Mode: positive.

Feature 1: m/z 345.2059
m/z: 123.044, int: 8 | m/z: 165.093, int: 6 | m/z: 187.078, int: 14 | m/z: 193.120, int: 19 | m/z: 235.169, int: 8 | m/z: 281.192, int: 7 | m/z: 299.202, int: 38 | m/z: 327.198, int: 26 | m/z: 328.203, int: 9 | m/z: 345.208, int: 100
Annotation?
Tentatively 11-Nor-9-carboxy-.DELTA.9-THC, CCCCCc1cc(O)c2c(c1)OC(C)(C)C1CCC(C(=O)O)=CC21 (C21H28O4, [M+H]+). Retention time: 359 s.

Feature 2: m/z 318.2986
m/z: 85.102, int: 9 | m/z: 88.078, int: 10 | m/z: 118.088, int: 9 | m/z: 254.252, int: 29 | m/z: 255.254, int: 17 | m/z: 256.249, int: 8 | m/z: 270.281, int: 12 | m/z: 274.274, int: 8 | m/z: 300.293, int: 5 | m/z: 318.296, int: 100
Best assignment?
Unknown. Retention time: 362 s.

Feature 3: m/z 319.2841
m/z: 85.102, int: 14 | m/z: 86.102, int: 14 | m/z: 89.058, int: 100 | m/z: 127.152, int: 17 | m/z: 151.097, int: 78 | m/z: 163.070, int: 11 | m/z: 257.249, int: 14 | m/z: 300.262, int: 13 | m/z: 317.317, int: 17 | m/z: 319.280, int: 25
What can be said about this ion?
Likely formula C18H38O4 ([M+H]+, ion C18H39O4+). Retention time: 399 s.

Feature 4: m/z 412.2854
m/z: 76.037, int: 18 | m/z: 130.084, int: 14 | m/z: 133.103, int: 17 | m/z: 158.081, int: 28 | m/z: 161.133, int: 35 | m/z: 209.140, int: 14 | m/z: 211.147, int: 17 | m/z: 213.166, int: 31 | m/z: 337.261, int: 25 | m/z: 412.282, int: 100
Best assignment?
Low-mass fragments fit 161.133 C12H17+, 158.081 C7H12NO3+. Retention time: 514 s.

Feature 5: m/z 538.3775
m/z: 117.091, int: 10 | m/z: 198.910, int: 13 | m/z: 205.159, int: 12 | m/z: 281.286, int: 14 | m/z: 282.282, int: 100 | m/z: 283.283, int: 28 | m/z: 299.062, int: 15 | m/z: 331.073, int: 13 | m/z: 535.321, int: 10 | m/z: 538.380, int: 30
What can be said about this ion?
Low-mass fragments fit 117.091 C6H13O2+. Retention time: 545 s.

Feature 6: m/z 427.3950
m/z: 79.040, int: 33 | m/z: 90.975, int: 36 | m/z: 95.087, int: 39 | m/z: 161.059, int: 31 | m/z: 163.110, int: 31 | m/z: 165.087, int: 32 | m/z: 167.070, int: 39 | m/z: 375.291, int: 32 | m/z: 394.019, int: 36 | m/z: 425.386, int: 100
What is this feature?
Ion formula probably C30H51O+. This scan alone may not settle the call. Retention time: 553 s.

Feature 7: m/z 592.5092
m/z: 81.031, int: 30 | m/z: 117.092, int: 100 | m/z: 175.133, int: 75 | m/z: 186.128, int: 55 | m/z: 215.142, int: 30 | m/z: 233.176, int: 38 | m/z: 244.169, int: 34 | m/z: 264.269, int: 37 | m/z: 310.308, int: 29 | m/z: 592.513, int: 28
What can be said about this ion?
Ion formula probably C40H66NO2+. Retention time: 554 s.

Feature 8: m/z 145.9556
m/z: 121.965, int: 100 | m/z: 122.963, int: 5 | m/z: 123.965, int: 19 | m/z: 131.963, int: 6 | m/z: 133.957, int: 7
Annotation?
Reads as inorganic or metal-containing ion. Retention time: 629 s.

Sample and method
Sample origin: Homo sapiens
Acquired on: maXis impact HD
Extract: 90% ethanol-water
Method: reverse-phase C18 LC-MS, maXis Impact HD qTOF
Material: stool (fecal swab)
Study: American Gut Phase 1 - Metabolomics
Accession: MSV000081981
